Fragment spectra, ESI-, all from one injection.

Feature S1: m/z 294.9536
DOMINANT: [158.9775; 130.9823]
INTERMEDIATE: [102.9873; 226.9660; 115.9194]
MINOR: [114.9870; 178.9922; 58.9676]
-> Reads as inorganic or metal-containing ion. Confidence 0.80. Retention time: 0.6 min. CE 40.

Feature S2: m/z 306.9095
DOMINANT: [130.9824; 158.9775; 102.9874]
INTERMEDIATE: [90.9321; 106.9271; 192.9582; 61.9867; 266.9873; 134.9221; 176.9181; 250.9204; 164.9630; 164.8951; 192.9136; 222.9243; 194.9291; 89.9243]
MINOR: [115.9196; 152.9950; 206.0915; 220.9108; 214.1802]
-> Reads as inorganic or metal-containing ion. Confidence 0.80. Retention time: 0.7 min. CE 40.

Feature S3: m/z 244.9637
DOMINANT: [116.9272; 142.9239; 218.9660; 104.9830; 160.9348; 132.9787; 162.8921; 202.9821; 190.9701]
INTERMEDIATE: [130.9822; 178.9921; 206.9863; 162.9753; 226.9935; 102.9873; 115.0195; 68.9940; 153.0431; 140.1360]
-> Reads as inorganic or metal-containing ion. Confidence 0.65. The spectrum may be mixed. Retention time: 0.6 min. CE 40.

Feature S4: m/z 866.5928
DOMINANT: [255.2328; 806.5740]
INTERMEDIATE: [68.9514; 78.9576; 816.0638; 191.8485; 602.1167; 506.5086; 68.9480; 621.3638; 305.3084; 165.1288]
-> Best ion formula, uncertain: C48H85NO10P-. Class: Glycerophospholipids. Confidence 0.76. Retention time: 6.3 min. CE 40.
Annotated peaks: 165.1288: C11H17O- | 255.2328: C16H31O2-

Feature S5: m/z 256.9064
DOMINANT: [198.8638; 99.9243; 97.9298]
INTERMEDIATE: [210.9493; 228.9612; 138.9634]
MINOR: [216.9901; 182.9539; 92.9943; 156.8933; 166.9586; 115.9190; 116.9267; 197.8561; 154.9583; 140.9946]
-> Reads as inorganic or metal-containing ion. Confidence 0.80. Retention time: 0.8 min. CE 40.

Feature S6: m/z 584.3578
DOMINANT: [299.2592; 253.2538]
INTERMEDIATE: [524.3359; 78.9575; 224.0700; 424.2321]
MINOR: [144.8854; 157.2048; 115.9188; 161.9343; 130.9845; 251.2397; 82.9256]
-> A weak lead: LPC 18:0;O, C26H54NO8P, [M+HCOO]-. Confidence 0.81. Retention time: 1.4 min. CE 40.
Annotated peaks: 224.0700: C7H15NO5P- | 253.2538: C17H33O- | 299.2592: C18H35O3- | 524.3359: C25H51NO8P-

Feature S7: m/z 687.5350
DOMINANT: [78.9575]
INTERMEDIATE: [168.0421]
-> Best ion formula, uncertain: C39H76O7P-. Much of the strong signal is not assigned to this ion. The spectrum may be mixed. Retention time: 6.4 min. CE 40.

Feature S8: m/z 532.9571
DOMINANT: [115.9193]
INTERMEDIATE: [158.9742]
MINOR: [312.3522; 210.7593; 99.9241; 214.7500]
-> Reads as inorganic or metal-containing ion. Confidence 0.65. Retention time: 0.6 min. CE 40.

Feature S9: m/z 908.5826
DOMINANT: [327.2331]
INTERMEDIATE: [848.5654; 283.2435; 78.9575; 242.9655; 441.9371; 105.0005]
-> A weak lead: PC O-44:12, C52H82NO7P, [M+HCOO]-. Confidence 0.54. Retention time: 5.2 min. CE 40.
Annotated peaks: 283.2435: C21H31- | 327.2331: C22H31O2-

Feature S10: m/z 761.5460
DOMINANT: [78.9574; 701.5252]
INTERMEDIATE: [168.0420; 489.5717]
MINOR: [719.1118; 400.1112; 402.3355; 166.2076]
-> Best ion formula, uncertain: C40H78N2O9P-. Much of the strong signal is not assigned to this ion. Retention time: 4.7 min. CE 40.

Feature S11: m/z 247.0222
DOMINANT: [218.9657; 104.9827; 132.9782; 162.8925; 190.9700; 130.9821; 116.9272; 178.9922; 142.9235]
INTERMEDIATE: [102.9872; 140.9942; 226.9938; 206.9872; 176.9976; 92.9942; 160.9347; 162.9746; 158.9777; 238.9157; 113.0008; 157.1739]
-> Reads as inorganic or metal-containing ion. Confidence 0.80. The spectrum may be mixed. Retention time: 0.7 min. CE 40.

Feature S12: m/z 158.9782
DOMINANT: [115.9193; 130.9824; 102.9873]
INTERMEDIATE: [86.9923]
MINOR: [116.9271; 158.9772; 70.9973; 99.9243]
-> Reads as inorganic or metal-containing ion. Confidence 0.80. Retention time: 0.7 min. CE 40.

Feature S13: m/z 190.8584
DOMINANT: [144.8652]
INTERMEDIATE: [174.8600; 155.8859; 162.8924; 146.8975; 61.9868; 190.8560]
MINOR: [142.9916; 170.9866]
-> Reads as inorganic or metal-containing ion. Confidence 0.80. Retention time: 0.5 min. CE 40.

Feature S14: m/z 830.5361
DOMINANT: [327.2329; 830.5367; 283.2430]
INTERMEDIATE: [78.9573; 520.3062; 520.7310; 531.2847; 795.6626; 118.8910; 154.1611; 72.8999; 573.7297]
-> Tentatively CCC=CCC=CCC=CCC=CCC=CCC=CCCC(=O)OCC(COP(=O)(O)OCCNC(=O)CCCCC)OC(=O)CCCCCCCC=CCCCC or a related isomer (C47H78NO9P, [M-H]-). Class: Glycerophospholipids. Confidence 0.51. Retention time: 6.5 min. CE 40.
Possible structures for C47H78NO9P [M-H]- (probability): 11% CCC=CCC=CCC=CCC=CCC=CCC=CCCC(=O)OC(COC(=O)CCC=CCCCCCCCCCCCCC)COP(=O)(O)OCC(N)C(C)=O | 10% CCC=CCC=CCC=CCC=CCC=CCC=CCCC(=O)OCC(COP(=O)(O)OCCNC(=O)CCCCCCCC=CCCCCCCCC)OC(C)=O | 10% CCC=CCC=CCC=CCC=CCC=CCC=CCCC(=O)OC(COC(C)=O)COP(=O)(O)OCCNC(=O)CCCCCCCC=CCCCCCCCC | 4% CCC=CCC=CCC=CCC=CCC=CCC=CCCC(=O)OCC(COP(=O)(O)OCCNC(=O)CCCCC)OC(=O)CCCCCCCC=CCCCC | 4% CCC=CCC=CCC=CCC=CCC=CCC=CCCC(=O)OC(COC(=O)CCCCCCCC=CCCCC)COP(=O)(O)OCCNC(=O)CCCCC | 61% none of these
Annotated peaks: 283.2430: C21H31- | 327.2329: C22H31O2- | 520.3062: C32H42NO5- | 830.5367: precursor

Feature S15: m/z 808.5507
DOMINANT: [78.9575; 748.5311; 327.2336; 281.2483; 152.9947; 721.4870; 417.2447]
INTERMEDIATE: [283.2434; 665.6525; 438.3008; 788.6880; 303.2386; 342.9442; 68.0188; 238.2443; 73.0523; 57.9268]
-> Best ion formula, uncertain: C45H79NO9P-. Retention time: 5.7 min. CE 40.

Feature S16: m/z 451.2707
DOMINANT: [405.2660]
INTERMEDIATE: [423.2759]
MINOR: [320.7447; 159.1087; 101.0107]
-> The ion is C25H39O7-. Retention time: 0.7 min. CE 40.

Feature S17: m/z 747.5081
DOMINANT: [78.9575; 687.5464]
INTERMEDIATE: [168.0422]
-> Best ion formula, uncertain: C40H74O10P-. The selected precursor is its M+2 isotope peak. The spectrum may be mixed. Retention time: 6.3 min. CE 40.

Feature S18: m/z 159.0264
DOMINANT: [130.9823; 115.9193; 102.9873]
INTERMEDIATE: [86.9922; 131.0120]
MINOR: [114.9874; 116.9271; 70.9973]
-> Reads as inorganic or metal-containing ion. Confidence 0.80. The spectrum may be mixed. Retention time: 0.6 min. CE 40.

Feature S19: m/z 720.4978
DOMINANT: [301.2174]
INTERMEDIATE: [720.4988; 78.9575; 436.2856; 257.2281; 418.2757; 140.0109; 399.1410; 249.0354; 359.7564; 59.0125]
-> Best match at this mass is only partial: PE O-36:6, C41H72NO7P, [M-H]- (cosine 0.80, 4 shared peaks). Formula: undetermined. Retention time: 7.0 min. CE 40.

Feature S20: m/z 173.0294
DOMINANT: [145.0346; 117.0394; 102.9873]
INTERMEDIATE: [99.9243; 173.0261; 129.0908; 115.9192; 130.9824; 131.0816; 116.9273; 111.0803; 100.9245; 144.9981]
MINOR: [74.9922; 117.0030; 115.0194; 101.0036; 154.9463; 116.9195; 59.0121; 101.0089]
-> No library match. Formula: undetermined. Mass differences fit CO to 145.0346, C3H6 to 130.9824. Retention time: 0.6 min. CE 40.

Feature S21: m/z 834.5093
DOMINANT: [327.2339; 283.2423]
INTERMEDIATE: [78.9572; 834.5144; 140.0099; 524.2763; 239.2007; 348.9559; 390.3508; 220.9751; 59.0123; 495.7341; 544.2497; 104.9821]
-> Ion C49H73NO8P-, likely [M-H]- of C49H74NO8P; structure open. Class: Glycerophospholipids. Confidence 0.88. Retention time: 5.0 min. CE 40.
Annotated peaks: 104.9821: C2HO5- | 239.2007: C15H27O2- | 283.2423: C21H31- | 524.2763: C27H43NO7P- | 834.5144: precursor

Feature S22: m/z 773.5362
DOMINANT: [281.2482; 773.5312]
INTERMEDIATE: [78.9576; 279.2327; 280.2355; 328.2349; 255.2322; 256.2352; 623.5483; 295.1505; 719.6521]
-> Ion C42H78O10P-, likely [M-H]- of C42H79O10P; structure open. Class: Glycerophospholipids. This scan alone may not settle the call. Confidence 0.84. Retention time: 6.4 min. CE 40.
Annotated peaks: 255.2322: C16H31O2- | 279.2327: C18H31O2- | 281.2482: C18H33O2- | 773.5312: precursor

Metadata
Species: Mus musculus
Mass spectrometer: Thermo Q Exactive Plus Orbitrap
Run details: treatment: transverse aortic constriction; time: 2 weeks post-surgery; material: heart; method: negative ion mode, reversed phase C18; genotype: Fgf21 floxed control (wild type); sample source: Heart
Study: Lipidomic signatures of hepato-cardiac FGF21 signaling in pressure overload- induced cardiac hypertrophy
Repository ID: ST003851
